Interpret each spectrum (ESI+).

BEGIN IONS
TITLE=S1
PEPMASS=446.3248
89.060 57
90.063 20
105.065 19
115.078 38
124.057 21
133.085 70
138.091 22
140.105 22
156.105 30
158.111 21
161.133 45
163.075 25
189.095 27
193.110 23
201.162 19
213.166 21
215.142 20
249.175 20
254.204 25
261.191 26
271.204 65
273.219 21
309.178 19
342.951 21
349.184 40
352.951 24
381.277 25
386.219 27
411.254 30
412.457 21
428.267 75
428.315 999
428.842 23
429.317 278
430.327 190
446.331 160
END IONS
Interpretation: The ion is C27H44NO4+. A better scan would help confirm this. RT 236 s.
Fragment ions: 161.133 C12H17+ | 271.204 C19H27O+ | 428.315 C27H42NO3+ (loss of H2O)

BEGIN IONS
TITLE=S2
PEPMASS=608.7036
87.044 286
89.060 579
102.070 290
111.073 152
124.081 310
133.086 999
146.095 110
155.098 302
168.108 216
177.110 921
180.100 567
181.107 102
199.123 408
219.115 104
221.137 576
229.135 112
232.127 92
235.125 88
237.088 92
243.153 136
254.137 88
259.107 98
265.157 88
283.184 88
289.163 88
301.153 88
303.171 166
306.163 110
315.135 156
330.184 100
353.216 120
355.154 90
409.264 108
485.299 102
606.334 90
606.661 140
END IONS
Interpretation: Fragments with one fitting formula: 89.060 C4H9O2+, 87.044 C4H7O2+. Possible markers: 89.060 (polyethylene glycol unit). RT 236 s.

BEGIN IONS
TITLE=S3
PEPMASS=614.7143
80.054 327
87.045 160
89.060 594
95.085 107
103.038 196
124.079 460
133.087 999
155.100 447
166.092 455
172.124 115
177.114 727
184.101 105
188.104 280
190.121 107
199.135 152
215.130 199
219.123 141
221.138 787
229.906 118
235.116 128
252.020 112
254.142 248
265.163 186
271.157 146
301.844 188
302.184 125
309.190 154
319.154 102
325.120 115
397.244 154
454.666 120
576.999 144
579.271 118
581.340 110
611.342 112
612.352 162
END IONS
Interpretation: Fragments with one fitting formula: 103.038 C4H7O3+, 95.085 C7H11+, 89.060 C4H9O2+, 87.045 C4H7O2+. Possible markers: 89.060 (polyethylene glycol unit). RT 236 s.

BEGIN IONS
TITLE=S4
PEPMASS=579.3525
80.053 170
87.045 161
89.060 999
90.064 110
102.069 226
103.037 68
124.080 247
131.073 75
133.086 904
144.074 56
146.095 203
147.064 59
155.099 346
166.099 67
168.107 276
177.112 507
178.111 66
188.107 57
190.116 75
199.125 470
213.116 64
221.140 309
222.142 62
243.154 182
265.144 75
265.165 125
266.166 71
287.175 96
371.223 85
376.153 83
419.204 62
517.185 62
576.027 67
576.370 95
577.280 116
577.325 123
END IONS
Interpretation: Ion formula probably C32H51O9+. A better scan would help confirm this. RT 234 s.

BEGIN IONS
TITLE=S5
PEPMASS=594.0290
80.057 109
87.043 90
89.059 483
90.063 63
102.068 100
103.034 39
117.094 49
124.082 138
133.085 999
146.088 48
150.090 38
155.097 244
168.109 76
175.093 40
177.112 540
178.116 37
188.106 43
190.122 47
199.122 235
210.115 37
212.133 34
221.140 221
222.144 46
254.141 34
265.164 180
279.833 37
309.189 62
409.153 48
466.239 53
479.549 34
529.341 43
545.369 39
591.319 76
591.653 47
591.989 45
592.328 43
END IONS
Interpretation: Fragments with one fitting formula: 89.059 C4H9O2+, 87.043 C4H7O2+. Possible markers: 89.059 (polyethylene glycol unit). RT 235 s.

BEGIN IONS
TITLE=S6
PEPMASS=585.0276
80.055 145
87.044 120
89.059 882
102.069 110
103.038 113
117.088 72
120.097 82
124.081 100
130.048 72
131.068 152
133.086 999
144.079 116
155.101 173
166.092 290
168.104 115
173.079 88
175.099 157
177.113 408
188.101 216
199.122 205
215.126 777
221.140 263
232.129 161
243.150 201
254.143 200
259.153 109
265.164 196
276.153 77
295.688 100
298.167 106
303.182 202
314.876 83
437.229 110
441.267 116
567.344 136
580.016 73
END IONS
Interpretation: Fragments with one fitting formula: 89.059 C4H9O2+, 87.044 C4H7O2+. Possible markers: 89.059 (polyethylene glycol unit). RT 234 s.

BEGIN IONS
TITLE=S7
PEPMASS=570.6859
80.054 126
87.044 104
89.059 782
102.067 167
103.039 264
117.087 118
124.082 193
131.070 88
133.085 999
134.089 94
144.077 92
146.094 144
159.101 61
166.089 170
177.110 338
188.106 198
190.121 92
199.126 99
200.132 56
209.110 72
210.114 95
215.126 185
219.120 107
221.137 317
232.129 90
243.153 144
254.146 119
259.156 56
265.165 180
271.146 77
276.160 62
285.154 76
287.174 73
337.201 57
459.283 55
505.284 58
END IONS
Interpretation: Fragments with one fitting formula: 103.039 C4H7O3+, 89.059 C4H9O2+, 87.044 C4H7O2+. Possible markers: 89.059 (polyethylene glycol unit). RT 233 s.

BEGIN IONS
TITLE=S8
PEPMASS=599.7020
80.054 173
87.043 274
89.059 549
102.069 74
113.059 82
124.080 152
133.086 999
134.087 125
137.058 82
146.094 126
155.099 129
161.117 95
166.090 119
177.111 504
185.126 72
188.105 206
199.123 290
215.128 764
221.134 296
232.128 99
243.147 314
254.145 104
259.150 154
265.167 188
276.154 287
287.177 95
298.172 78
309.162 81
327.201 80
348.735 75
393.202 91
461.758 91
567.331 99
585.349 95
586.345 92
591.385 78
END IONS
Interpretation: Fragments with one fitting formula: 89.059 C4H9O2+. Possible markers: 89.059 (polyethylene glycol unit). RT 235 s.

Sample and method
Sample origin: Homo sapiens
Instrument: maXis
Study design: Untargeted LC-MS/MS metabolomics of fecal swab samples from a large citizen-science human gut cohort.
Material: feces
Extract: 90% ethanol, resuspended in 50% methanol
Study: AmericanGut3K dataset
